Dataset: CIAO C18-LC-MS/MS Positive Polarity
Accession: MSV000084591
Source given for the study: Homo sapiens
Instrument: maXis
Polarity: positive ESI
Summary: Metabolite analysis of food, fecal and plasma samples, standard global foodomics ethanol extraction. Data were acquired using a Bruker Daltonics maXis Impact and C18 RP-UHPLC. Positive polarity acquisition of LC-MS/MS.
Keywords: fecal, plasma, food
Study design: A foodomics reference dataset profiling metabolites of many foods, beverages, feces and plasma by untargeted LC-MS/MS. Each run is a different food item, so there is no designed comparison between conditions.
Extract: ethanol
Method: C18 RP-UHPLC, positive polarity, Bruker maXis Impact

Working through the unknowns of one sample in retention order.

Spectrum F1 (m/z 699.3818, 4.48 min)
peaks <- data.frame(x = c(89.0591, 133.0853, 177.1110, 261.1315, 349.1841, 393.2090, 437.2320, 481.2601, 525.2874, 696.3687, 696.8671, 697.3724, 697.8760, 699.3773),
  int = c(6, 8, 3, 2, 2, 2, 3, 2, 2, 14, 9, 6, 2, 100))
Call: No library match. No confident formula. By mass alone: 89.0591 C4H9O2+.

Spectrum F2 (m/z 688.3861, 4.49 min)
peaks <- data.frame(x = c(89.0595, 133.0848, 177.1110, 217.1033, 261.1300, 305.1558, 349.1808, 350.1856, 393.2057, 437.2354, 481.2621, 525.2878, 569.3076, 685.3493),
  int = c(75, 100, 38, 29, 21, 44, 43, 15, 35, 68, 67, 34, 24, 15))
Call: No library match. No confident formula. By mass alone: 89.0595 C4H9O2+.

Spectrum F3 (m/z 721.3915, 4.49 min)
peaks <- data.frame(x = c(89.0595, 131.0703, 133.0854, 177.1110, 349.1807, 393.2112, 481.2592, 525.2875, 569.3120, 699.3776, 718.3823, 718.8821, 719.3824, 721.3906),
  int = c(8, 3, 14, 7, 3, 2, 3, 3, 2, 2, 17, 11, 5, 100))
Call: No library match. No confident formula. By mass alone: 89.0595 C4H9O2+.

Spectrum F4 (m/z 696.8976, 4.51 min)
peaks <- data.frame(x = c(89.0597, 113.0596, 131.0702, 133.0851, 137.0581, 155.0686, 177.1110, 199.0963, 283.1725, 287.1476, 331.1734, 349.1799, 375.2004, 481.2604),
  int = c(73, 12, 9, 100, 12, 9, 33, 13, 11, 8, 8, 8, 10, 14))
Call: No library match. No confident formula. By mass alone: 89.0597 C4H9O2+.

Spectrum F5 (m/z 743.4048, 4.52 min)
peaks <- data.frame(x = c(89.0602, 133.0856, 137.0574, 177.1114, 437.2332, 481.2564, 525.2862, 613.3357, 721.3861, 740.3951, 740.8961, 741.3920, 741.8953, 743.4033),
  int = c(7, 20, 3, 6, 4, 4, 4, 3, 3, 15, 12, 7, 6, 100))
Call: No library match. No confident formula. By mass alone: 89.0602 C4H9O2+.

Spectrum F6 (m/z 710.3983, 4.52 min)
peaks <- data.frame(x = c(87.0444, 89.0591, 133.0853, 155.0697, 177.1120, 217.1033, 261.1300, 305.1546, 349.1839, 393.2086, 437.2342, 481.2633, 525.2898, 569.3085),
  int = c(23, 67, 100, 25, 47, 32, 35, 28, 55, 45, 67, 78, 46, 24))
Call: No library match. No confident formula. By mass alone: 89.0591 C4H9O2+, 87.0444 C4H7O2+.

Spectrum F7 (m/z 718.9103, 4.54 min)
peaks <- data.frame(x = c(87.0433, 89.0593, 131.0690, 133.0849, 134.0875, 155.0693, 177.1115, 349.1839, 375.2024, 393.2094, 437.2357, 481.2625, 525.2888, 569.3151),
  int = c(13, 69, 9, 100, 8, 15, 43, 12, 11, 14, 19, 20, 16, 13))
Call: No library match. No confident formula. By mass alone: 89.0593 C4H9O2+, 87.0433 C4H7O2+.

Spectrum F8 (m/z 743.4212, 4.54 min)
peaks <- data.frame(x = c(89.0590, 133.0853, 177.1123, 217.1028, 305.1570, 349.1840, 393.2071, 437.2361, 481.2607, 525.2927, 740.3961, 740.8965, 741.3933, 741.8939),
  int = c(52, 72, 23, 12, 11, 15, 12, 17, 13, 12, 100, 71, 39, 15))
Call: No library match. No confident formula. By mass alone: 89.0590 C4H9O2+.

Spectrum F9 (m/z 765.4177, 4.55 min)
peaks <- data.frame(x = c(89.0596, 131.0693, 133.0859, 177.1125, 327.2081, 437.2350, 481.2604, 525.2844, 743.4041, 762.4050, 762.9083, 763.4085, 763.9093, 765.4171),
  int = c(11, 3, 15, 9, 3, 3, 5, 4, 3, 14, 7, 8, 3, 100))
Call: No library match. No confident formula. By mass alone: 89.0596 C4H9O2+.

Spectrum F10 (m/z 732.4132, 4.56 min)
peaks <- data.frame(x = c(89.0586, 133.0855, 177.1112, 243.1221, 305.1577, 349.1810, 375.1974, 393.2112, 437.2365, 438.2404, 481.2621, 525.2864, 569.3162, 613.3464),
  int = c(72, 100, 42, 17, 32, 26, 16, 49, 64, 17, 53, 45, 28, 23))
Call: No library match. Candidate ion formulas, none certain: C43H58NO9+, score 0.10; C36H62NO14+, score 0.09. By mass alone: 89.0586 C4H9O2+.

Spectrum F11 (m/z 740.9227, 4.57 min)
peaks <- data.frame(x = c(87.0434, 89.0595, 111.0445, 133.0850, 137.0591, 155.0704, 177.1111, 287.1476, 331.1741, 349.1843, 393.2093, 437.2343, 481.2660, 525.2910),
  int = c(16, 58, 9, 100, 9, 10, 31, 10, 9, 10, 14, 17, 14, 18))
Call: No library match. No confident formula. By mass alone: 89.0595 C4H9O2+, 87.0434 C4H7O2+.

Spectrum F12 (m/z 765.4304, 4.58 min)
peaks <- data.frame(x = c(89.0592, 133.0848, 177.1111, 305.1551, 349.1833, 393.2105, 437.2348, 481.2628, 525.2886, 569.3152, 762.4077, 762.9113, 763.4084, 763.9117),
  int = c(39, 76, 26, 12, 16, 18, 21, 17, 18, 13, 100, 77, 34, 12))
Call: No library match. No confident formula. By mass alone: 89.0592 C4H9O2+.

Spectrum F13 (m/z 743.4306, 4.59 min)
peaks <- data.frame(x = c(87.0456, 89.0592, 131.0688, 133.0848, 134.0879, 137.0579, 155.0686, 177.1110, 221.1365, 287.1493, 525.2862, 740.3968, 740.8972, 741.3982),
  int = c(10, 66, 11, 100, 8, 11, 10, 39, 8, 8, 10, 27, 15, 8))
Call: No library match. No confident formula. By mass alone: 89.0592 C4H9O2+, 87.0456 C4H7O2+.

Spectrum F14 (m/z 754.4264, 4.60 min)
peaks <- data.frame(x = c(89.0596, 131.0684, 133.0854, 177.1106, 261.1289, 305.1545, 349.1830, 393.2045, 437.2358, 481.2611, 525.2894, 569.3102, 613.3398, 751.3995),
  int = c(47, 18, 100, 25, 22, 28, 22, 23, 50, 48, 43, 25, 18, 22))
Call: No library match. No confident formula. By mass alone: 89.0596 C4H9O2+.

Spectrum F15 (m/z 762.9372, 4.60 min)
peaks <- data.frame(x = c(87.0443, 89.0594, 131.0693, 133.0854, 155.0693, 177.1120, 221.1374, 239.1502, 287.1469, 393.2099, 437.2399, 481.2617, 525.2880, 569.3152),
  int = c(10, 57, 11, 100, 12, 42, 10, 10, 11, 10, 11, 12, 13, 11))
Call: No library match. No confident formula. By mass alone: 89.0594 C4H9O2+, 87.0443 C4H7O2+.

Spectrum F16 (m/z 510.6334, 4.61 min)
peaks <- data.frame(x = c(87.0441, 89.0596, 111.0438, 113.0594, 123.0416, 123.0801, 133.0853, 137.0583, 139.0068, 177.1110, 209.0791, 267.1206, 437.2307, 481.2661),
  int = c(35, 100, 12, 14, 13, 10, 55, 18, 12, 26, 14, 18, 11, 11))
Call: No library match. No confident formula. By mass alone: 89.0596 C4H9O2+, 87.0441 C4H7O2+.

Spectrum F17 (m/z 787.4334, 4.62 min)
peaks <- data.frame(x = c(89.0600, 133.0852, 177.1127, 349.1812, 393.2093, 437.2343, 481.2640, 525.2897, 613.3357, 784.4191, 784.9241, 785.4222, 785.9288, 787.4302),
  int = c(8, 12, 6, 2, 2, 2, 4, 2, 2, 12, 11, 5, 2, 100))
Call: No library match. No confident formula. By mass alone: 89.0600 C4H9O2+.

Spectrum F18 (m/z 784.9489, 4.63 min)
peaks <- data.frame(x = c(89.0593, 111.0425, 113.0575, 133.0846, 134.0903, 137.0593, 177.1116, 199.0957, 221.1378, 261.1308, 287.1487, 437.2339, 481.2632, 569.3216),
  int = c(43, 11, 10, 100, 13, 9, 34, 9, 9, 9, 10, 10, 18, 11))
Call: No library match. No confident formula. By mass alone: 89.0593 C4H9O2+.

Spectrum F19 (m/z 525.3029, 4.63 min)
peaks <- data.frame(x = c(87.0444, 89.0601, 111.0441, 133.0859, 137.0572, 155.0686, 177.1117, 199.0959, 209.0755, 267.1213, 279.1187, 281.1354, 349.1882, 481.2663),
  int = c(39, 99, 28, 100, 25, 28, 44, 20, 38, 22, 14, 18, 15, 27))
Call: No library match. No confident formula. By mass alone: 89.0601 C4H9O2+, 87.0444 C4H7O2+.

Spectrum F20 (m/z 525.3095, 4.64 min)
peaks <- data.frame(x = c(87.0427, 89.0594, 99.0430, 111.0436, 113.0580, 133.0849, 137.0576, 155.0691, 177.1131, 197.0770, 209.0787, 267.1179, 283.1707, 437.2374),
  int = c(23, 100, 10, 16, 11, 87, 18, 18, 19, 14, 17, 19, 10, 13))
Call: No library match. No confident formula. By mass alone: 89.0594 C4H9O2+, 87.0427 C4H7O2+.

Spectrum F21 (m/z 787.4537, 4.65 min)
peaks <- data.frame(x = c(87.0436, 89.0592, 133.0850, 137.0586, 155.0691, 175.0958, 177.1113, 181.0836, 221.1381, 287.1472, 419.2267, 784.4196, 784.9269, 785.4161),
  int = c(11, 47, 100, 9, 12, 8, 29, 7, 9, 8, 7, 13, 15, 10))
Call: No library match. No confident formula. By mass alone: 89.0592 C4H9O2+, 87.0436 C4H7O2+.

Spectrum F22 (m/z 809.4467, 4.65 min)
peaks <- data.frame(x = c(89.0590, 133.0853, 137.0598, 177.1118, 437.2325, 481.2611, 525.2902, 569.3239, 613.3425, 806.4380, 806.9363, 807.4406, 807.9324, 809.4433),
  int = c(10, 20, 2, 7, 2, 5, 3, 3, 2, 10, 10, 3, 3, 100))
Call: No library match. No confident formula. By mass alone: 89.0590 C4H9O2+.

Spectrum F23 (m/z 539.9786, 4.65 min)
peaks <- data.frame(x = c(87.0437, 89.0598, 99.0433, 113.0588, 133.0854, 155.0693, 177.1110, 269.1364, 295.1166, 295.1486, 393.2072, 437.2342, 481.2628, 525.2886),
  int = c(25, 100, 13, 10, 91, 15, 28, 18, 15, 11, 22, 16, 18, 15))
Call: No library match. No confident formula. By mass alone: 89.0598 C4H9O2+, 87.0437 C4H7O2+.

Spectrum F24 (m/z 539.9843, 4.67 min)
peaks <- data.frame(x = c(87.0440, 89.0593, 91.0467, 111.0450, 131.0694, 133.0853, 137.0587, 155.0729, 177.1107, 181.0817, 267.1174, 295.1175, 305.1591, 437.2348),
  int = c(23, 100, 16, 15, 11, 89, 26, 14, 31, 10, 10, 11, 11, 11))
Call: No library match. No confident formula. By mass alone: 89.0593 C4H9O2+, 87.0440 C4H7O2+.

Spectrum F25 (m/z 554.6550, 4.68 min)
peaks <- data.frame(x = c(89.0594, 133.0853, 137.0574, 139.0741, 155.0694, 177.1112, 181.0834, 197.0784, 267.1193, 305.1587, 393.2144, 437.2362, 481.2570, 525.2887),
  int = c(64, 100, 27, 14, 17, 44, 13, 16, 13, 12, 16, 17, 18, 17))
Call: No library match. No confident formula. By mass alone: 89.0594 C4H9O2+.

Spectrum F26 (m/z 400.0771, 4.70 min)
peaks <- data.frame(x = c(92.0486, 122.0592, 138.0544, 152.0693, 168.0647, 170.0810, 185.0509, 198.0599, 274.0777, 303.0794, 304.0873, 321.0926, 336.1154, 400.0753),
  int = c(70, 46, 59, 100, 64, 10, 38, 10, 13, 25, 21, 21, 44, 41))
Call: [M+H]+ of C16H15F2N3O5S, probably COc1ccnc(CS(=O)(=O)c2nc3ccc(OC(F)F)cc3[nH]2)c1OC. Class: Benzimidazoles.
Peak assignments: 400.0753 C16H16F2N3O5S+ (precursor); 336.1154 C16H16F2N3O3+
Possible structures for C16H15F2N3O5S [M+H]+ (probability): COc1ccnc(CS(=O)(=O)c2nc3ccc(OC(F)F)cc3[nH]2)c1OC, p=80%; something else, p=20%

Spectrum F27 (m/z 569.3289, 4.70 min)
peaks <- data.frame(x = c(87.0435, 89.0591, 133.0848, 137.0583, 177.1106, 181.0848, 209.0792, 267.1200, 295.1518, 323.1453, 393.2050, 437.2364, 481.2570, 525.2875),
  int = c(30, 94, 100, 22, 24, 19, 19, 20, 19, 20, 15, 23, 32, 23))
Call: Tentative composition C30H49O10+. A better scan would help confirm this.
Peak assignments: 481.2570 C29H37O6+; 437.2364 C20H37O10+; 323.1453 C17H23O6+; 295.1518 C16H23O5+; 267.1200 C14H19O5+; 177.1106 C8H17O4+; 133.0848 C6H13O3+; 89.0591 C4H9O2+; 87.0435 C4H7O2+

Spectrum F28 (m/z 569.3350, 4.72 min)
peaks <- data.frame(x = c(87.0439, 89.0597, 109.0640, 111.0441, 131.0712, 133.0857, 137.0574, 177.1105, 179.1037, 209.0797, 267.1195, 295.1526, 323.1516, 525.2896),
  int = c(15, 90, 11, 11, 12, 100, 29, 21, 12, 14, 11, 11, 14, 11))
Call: Tentative composition C30H49O10+. A better scan would help confirm this.
Peak assignments: 323.1516 C17H23O6+; 295.1526 C16H23O5+; 267.1195 C14H19O5+; 177.1105 C8H17O4+; 133.0857 C6H13O3+; 131.0712 C6H11O3+; 111.0441 C6H7O2+; 109.0640 C7H9O+; 89.0597 C4H9O2+; 87.0439 C4H7O2+

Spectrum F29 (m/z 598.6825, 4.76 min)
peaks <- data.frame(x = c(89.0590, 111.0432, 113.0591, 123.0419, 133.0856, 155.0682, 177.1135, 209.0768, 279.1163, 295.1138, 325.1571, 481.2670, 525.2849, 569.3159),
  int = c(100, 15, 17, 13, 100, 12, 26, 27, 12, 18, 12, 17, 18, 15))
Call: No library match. No confident formula. By mass alone: 89.0590 C4H9O2+.
